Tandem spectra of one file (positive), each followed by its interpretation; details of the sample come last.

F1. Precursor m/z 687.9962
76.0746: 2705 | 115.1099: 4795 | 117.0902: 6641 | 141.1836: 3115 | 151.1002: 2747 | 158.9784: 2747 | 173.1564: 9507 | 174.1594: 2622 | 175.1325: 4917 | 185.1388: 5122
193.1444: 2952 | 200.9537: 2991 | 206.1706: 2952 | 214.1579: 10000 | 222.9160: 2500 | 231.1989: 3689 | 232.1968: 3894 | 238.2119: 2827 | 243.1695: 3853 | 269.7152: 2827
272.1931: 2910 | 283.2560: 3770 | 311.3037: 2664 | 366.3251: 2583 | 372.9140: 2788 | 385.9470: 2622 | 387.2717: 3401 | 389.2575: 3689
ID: Low-mass fragments fit 76.0746 C3H10NO+. No formula scored well. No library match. Retention time: 9.8 min.

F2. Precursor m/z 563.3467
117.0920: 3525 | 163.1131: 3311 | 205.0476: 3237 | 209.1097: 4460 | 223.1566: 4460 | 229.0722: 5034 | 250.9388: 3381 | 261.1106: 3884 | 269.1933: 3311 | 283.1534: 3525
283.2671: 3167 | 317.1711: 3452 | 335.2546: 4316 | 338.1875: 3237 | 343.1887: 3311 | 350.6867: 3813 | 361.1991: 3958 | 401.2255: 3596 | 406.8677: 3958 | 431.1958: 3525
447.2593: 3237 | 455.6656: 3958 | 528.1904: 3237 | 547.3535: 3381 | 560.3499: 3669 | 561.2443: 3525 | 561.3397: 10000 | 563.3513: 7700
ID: Low-mass fragments fit 117.0920 C6H13O2+. No formula scored well. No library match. Retention time: 5.7 min.

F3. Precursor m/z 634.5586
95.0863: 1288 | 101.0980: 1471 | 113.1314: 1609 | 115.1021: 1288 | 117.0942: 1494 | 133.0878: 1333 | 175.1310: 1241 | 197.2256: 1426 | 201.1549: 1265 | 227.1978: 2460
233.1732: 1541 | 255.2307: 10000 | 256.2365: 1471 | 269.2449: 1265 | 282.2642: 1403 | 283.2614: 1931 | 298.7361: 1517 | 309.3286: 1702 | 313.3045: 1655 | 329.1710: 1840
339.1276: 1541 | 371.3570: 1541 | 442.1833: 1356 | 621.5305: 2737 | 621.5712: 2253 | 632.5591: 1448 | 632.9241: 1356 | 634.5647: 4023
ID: Low-mass fragments fit 113.1314 C8H17+, 95.0863 C7H11+. No formula scored well. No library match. Retention time: 9.6 min.

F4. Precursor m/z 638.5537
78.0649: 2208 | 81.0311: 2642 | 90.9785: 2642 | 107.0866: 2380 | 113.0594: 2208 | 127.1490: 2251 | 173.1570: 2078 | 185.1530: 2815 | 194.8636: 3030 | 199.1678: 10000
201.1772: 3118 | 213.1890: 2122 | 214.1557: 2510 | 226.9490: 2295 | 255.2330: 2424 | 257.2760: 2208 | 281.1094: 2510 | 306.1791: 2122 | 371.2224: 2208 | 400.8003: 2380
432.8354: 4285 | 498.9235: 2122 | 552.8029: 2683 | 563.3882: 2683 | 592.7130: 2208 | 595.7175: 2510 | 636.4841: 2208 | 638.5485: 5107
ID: Low-mass fragments fit 127.1490 C9H19+, 107.0866 C8H11+. No formula scored well. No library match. Retention time: 9.7 min.

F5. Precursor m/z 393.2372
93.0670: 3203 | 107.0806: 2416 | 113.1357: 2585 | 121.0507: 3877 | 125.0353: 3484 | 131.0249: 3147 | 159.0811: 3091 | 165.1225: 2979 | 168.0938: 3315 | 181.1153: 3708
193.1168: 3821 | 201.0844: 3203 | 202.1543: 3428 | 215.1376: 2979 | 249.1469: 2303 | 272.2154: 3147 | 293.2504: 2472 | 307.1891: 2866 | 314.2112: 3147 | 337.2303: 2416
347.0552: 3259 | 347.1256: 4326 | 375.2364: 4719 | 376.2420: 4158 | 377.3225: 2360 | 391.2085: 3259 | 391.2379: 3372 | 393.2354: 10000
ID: Low-mass fragments fit 165.1225 C6H17N2O3+, 107.0806 C3H11N2O2+. No formula scored well. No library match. Retention time: 4.7 min.

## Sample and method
Species: Homo sapiens
Mass spectrometer: maXis
This injection: method: C18 positive ESI, maXis Q-TOF; treatment: personal products resumed; material: skin swab, Arm; clinical group: healthy; time: week 9
Project: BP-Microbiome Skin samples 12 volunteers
